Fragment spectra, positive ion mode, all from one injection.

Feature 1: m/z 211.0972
83.0851, int 853 (C6H11+)
105.0323, int 6851 (C7H5O+ benzoyl)
149.0603, int 10000 (C9H9O2+ (*CCOC(=O)c1ccccc1))
150.0042, int 559
150.0580, int 1323
157.1082, int 676
193.1256, int 1794
209.1954, int 1442
ID: [M+H]+ of C11H14O4, probably 2-(2-Hydroxyethoxy)ethyl benzoate, O=C(OCCOCCO)c1ccccc1. Class: Benzene and substituted derivatives. Confidence 0.74. Retention 7.9 min.
Chance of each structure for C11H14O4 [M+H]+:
- 2-(2-Hydroxyethoxy)ethyl benzoate, O=C(OCCOCCO)c1ccccc1 (0.74)
- not listed (0.26)

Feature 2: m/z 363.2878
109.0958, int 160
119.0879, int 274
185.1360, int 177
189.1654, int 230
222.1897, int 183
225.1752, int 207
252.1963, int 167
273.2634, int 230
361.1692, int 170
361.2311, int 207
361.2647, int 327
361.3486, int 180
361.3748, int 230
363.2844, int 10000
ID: Ion formula probably C21H40NaO3+. This ion alone may not settle the call. Retention 8.0 min.

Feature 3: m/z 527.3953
125.0977, int 2458 (C8H13O+)
171.1072, int 1516
189.1141, int 2854 (C9H17O4+)
227.1258, int 9741 (C12H19O4+)
228.1264, int 1981
241.2003, int 1353
245.1393, int 7881 (C12H21O5+)
339.2923, int 6655 (C21H39O3+)
340.2823, int 1721
349.2061, int 1257
509.2949, int 2432
509.3881, int 10000 (C30H53O6+ (loss of H2O))
510.3519, int 1257
510.3999, int 2118
ID: Ion formula probably C30H55O7+. Retention 7.9 min.

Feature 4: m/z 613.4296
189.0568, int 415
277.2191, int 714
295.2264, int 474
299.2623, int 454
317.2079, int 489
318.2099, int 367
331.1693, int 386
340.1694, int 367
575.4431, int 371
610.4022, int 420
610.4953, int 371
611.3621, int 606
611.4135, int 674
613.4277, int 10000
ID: Ion formula probably C32H62NaO9+. This ion alone may not settle the call. Retention 7.7 min.

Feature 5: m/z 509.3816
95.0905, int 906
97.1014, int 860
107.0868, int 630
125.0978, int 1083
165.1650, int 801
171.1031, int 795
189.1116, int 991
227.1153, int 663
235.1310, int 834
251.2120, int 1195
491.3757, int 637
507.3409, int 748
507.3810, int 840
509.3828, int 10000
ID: Ion formula probably C30H53O6+. Retention 7.9 min.

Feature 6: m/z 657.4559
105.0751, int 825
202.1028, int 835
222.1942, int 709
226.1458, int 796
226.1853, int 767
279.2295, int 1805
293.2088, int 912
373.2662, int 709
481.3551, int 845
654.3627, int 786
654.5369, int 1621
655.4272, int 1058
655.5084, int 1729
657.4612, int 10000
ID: The ion is C34H66NaO10+. This ion alone may not settle the call. Retention 7.7 min.

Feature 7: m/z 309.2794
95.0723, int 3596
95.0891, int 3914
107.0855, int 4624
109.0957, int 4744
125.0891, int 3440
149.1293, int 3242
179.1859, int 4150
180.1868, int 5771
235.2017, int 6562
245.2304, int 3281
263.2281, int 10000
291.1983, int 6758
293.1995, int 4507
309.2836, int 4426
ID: Ion formula probably C20H37O2+. This scan alone may not settle the call. Much of the strong signal is not assigned to this ion. Retention 7.3 min.

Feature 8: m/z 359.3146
97.0991, int 824
109.1024, int 2108 (C8H13+)
123.1155, int 1001 (C9H15+)
163.0758, int 3313
165.1657, int 638 (C12H21+)
187.1341, int 638 (C10H19O3+)
265.2500, int 824 (C18H33O+ (loss of C3H10O3))
267.2691, int 10000 (C18H35O+ (loss of C3H8O3))
268.2741, int 806
269.2730, int 983
285.2823, int 1107
341.2194, int 895
341.3076, int 9595 (C21H41O3+ (loss of H2O))
342.3043, int 2905
ID: A weak lead: MG 18:0, C21H42O4, [M+H]+. Confidence 0.65. Retention 7.8 min.

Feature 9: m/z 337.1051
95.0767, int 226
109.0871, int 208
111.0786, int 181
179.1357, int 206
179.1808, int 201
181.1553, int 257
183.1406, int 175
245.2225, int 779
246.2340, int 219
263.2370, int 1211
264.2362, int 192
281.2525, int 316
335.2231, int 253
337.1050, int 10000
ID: The ion is C18H18NaO5+. This ion alone may not settle the call. Retention 7.8 min.

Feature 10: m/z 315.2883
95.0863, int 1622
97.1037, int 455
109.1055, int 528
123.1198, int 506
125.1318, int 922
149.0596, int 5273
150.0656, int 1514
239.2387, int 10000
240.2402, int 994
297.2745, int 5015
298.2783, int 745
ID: Ion formula probably C19H39O3+. This scan alone may not settle the call. Retention 7.9 min.

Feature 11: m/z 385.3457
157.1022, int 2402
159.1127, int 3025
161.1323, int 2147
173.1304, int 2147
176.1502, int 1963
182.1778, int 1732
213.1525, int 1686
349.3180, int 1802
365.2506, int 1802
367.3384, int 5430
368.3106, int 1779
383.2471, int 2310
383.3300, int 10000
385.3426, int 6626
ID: Ion formula probably C27H45O+. Much of the strong signal is not assigned to this ion. Retention 8.0 min.

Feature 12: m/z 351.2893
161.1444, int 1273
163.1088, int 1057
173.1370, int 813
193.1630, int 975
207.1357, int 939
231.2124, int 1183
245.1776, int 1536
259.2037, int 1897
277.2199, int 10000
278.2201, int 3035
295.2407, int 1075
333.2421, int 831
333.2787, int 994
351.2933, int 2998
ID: Ion formula probably C22H39O3+. Much of the strong signal is not assigned to this ion. Retention 7.6 min.

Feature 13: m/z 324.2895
153.1215, int 1833
163.1507, int 1077
167.1419, int 1564 (C11H19O+)
171.1425, int 1342
177.1685, int 1192
181.1588, int 1833 (C12H21O+)
185.1505, int 1162
191.1814, int 1094 (C14H23+)
199.1668, int 1098
247.2426, int 4277 (C18H31+ (loss of C2H7NO2))
265.2531, int 9800 (C18H33O+ (loss of C2H5NO))
266.2564, int 2175
283.2634, int 10000 (C18H35O2+ (loss of C2H3N))
284.2677, int 1495
ID: Ion formula probably C20H38NO2+. Confidence 0.64. Retention 7.7 min.

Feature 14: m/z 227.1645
99.0277, int 1113
105.0221, int 1278
109.1012, int 1113 (C8H13+)
123.1172, int 1382 (C9H15+)
125.0962, int 2206 (C8H13O+)
127.0698, int 1113
127.1074, int 1072
152.1101, int 928
167.1341, int 1134
167.1460, int 1403
191.1430, int 2927 (C13H19O+ (loss of 2 H2O))
209.1181, int 1093
209.1552, int 10000 (C13H21O2+ (loss of H2O))
209.1910, int 1072
ID: Ion formula probably C13H23O3+. Confidence 0.79. Retention 7.4 min.

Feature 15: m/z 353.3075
97.1020, int 838 (C7H13+)
101.0414, int 804
141.1407, int 1396
159.1190, int 972
183.1386, int 2469 (C11H19O2+)
251.2417, int 2649
261.2192, int 1006
262.2275, int 1095
279.1622, int 793
279.1897, int 894
279.2290, int 10000 (C18H31O2+ (loss of C4H10O))
280.2282, int 2368
331.2904, int 983
353.3087, int 4927 (C22H41O3+ precursor)
ID: Ion formula probably C22H41O3+. This scan alone may not settle the call. Confidence 0.76. Retention 8.0 min.
Chance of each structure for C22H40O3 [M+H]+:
- tert-butyl 9-oxooctadec-10-enoate, CCCCCCCC=CC(=O)CCCCCCCC(=O)OC(C)(C)C (0.10)
- not listed (0.90)

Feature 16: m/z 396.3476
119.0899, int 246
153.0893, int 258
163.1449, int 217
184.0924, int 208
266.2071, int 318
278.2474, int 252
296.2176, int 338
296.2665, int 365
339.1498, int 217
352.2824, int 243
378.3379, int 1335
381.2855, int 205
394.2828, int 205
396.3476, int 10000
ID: The ion is C24H46NO3+. This scan alone may not settle the call. Retention 7.6 min.

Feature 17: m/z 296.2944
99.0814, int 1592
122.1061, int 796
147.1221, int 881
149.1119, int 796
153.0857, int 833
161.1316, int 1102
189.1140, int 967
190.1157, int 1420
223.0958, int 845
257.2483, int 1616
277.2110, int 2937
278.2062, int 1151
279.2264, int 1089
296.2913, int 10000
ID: No formula scored well. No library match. Retention 7.5 min.

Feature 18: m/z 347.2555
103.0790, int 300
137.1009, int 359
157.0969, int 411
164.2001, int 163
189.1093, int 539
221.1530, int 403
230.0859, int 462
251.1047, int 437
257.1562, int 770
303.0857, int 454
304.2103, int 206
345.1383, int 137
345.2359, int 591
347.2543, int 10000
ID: Ion formula probably C20H36NaO3+. This ion alone may not settle the call. Retention 7.5 min.

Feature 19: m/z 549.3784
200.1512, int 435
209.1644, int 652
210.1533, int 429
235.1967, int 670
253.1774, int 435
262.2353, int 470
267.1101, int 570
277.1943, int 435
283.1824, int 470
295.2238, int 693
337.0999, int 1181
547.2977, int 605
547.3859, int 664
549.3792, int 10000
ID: The ion is C30H54NaO7+. This ion alone may not settle the call. Retention 7.9 min.

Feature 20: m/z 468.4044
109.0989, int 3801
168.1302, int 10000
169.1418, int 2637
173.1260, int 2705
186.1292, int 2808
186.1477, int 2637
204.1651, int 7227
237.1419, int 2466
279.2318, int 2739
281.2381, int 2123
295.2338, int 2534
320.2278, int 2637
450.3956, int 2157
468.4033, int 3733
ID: Ion formula probably C28H54NO4+. This scan alone may not settle the call. Much of the strong signal is not assigned to this ion. Retention 8.1 min.

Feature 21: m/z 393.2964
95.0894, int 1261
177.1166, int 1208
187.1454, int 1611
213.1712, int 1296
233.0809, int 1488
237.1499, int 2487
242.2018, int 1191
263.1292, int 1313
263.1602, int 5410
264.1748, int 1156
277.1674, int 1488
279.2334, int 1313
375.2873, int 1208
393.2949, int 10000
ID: Losses from the precursor: H2O to 375.2873. Ranked ion formulas (unconfirmed): C19H41N2O6+, score 0.09. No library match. Retention 7.9 min.

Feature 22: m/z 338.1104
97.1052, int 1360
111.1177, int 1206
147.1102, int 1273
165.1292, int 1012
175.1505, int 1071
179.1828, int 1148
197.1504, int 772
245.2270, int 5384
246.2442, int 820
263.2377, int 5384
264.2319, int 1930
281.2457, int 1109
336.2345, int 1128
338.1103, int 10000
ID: Fragments with one fitting formula: 165.1292 C11H17O+, 111.1177 C8H15+. No formula scored well. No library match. Retention 7.9 min.

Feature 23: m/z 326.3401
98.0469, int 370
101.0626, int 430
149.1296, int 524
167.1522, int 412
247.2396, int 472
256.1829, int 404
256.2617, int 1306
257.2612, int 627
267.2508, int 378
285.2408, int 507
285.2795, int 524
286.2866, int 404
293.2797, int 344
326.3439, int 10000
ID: Ion formula probably C21H44NO+. This scan alone may not settle the call. Retention 8.2 min.

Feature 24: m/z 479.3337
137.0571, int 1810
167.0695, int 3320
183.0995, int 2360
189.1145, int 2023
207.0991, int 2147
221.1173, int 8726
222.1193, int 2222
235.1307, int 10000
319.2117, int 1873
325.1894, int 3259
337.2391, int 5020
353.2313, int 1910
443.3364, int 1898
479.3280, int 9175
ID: No formula scored well. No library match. Retention 7.4 min.

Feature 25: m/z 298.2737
95.0709, int 428
139.1087, int 469
195.1822, int 433
239.2388, int 4656 (C16H31O+ (loss of C2H5NO))
240.2424, int 938
247.2397, int 490
257.2466, int 10000 (C16H33O2+ (loss of C2H3N))
258.2538, int 2458
259.2574, int 484
275.2318, int 587
275.2610, int 1367
276.2620, int 469
279.2349, int 719
296.2925, int 525
ID: The ion is C18H36NO2+. This scan alone may not settle the call. Confidence 0.93. Retention 7.6 min.

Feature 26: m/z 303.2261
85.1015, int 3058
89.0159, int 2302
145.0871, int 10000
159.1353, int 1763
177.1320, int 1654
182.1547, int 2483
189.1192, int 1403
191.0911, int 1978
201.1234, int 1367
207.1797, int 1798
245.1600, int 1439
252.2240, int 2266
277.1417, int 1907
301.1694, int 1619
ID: The ion is C18H32NaO2+. This ion alone may not settle the call. Retention 7.3 min.

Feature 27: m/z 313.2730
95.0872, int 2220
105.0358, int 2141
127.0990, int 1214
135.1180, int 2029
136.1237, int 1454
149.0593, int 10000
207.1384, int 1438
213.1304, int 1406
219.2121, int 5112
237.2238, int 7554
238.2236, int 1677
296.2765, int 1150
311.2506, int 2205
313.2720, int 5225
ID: Ion formula probably C19H37O3+. Retention 7.4 min.

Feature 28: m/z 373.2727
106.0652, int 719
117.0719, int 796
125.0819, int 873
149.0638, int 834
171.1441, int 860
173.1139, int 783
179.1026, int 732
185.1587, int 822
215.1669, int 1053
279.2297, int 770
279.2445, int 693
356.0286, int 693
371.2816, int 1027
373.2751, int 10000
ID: Ion formula probably C22H38NaO3+. This ion alone may not settle the call. Retention 7.9 min.

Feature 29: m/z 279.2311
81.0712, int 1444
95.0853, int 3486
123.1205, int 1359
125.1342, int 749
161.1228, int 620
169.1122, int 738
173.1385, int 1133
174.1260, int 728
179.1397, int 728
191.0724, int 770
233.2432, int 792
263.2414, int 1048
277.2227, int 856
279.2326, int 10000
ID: Ion formula probably C18H31O2+. Retention 7.6 min.

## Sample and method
Species: Homo sapiens
MS platform: maXis
This injection: material: skin swab; extract: 80% methanol; method: reverse phase C18, positive ESI, maXis II; treatment: decomposition of donor body outdoors; clinical group: deceased
Title: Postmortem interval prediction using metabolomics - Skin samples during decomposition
